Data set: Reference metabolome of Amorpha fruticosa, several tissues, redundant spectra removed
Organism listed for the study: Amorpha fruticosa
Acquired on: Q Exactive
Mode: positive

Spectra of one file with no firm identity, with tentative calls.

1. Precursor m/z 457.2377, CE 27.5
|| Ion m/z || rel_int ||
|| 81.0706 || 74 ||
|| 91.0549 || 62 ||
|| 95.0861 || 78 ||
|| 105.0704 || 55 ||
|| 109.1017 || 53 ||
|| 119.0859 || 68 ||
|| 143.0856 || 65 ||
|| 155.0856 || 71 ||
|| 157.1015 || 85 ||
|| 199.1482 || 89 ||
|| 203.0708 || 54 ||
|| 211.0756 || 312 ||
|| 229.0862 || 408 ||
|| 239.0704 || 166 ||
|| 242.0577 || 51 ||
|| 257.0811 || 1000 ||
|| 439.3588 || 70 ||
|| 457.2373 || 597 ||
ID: Ranked ion formulas (unconfirmed): C30H33O4+ (84% of fragment height). Under C30H33O4+: fragments: 257.0811 C15H13O4+, 239.0704 C15H11O3+, 229.0862 C14H13O3+, 211.0756 C14H11O2+, 203.0708 C12H11O3+, 199.1482 C15H19+, 157.1015 C12H13+, 155.0856 C12H11+, 143.0856 C11H11+, 119.0859 C9H11+, 109.1017 C8H13+, 105.0704 C8H9+, 95.0861 C7H11+, 91.0549 C7H7+, 81.0706 C6H9+.

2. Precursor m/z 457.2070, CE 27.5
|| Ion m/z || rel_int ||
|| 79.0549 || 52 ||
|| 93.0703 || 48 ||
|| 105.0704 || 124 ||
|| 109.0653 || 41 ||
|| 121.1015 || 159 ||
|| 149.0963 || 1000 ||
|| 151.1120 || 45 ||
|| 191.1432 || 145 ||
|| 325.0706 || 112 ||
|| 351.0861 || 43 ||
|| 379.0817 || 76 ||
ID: Best ion formula, uncertain: C22H33O10+.
Peaks:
m/z 191.1432 C13H19O+
m/z 151.1120 C10H15O+
m/z 149.0963 C10H13O+
m/z 121.1015 C9H13+
m/z 109.0653 C7H9O+
m/z 105.0704 C8H9+
m/z 93.0703 C7H9+
m/z 79.0549 C6H7+

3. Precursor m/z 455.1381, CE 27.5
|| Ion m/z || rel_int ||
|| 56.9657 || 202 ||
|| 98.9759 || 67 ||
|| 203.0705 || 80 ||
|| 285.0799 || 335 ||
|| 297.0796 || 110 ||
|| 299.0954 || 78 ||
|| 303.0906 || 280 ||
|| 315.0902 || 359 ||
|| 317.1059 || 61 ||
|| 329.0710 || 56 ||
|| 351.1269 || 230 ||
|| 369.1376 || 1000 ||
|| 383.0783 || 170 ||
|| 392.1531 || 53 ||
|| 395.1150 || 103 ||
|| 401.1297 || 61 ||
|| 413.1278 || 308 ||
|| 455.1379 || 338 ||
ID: Mass differences fit C2H2O to 413.1278, C3H2O3 to 369.1376.

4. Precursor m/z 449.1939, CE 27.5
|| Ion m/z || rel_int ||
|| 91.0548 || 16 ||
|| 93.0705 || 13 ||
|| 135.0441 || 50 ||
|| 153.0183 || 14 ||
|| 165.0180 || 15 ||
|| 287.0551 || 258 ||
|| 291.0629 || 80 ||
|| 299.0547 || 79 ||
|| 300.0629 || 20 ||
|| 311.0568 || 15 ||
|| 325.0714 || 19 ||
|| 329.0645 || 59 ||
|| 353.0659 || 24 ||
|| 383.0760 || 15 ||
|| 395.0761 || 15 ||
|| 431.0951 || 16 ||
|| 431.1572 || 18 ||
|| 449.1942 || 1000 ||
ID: Ranked ion formulas (unconfirmed): C25H30NaO6+ (63% of fragment height). By mass alone: 165.0180 C8H5O4+, 93.0705 C7H9+, 91.0548 C7H7+.

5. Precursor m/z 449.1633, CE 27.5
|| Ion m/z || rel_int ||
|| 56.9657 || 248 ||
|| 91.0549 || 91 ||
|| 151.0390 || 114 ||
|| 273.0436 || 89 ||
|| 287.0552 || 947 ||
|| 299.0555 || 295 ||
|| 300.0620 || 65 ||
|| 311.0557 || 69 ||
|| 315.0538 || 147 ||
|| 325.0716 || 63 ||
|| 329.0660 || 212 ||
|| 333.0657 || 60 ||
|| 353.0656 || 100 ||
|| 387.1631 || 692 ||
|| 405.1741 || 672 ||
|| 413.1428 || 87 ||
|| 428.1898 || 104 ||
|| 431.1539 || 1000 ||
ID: Ranked ion formulas (unconfirmed): C23H29O7S+ (70% of fragment height). The first would be C23H28O7S as [M+H]+. Under C23H29O7S+: fragment formulas: 431.1539 C23H27O6S+, 413.1428 C23H25O5S+, 405.1741 C22H29O5S+, 387.1631 C22H27O4S+, 329.0660 C17H13O7+, 315.0538 C13H15O7S+, 299.0555 C16H11O6+, 287.0552 C15H11O6+, 273.0436 C11H13O6S+, 151.0390 C8H7O3+, 91.0549 C7H7+. Mass differences fit H2O to 431.1539, CO2 to 405.1741.

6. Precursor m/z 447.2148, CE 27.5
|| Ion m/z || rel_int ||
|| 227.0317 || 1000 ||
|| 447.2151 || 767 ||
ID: Ranked ion formulas (unconfirmed): C26H32NaO5+ (84% of fragment height).

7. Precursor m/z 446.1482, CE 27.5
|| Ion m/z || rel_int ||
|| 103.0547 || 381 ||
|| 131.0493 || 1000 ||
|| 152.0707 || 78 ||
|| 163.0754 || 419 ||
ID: Ranked ion formulas (unconfirmed): C19H28NO9S+ (79% of fragment height); C22H25ClN3O5+ (82% of fragment height). Under C19H28NO9S+: assigned ions: 163.0754 C10H11O2+, 152.0707 C8H10NO2+, 131.0493 C9H7O+, 103.0547 C8H7+.

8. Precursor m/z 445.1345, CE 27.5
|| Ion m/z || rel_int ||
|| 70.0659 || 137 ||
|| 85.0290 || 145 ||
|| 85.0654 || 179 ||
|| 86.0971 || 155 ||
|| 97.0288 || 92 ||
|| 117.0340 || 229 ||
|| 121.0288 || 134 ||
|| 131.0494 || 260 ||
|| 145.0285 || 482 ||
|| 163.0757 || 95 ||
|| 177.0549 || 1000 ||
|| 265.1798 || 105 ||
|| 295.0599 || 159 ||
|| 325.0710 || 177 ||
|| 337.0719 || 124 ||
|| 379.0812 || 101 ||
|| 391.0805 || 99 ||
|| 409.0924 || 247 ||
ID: Mass differences fit C12H20O10 to 121.0288. By mass alone: 97.0288 C5H5O2+, 85.0654 C5H9O+.
